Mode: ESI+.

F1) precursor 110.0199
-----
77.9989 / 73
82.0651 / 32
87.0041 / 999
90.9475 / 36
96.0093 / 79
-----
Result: Probably not a sample metabolite as such: magnesium adduct ion, MgC2H4N3O+. This scan alone may not settle the call. RT = 3.1 min

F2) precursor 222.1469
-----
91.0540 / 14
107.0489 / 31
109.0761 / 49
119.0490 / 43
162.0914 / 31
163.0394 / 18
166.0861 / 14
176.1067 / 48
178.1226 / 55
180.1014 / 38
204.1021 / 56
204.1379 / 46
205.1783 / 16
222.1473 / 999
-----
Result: Best ion formula, uncertain: C11H21NNaO2+. This ion alone may not settle the call. RT = 3.0 min

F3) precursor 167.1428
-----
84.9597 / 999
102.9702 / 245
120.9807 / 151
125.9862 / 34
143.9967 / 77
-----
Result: Ion formula C11H19O+; adduct and structure open. This scan alone may not settle the call. Much of the strong signal is not assigned to this ion. RT = 3.0 min

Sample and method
Organism or sample type: Homo sapiens
Instrument: Q Exactive
This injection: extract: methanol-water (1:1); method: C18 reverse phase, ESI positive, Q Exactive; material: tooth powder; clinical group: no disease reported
Data set: phase2 1000 teeth
Tags: Teeth, Stains
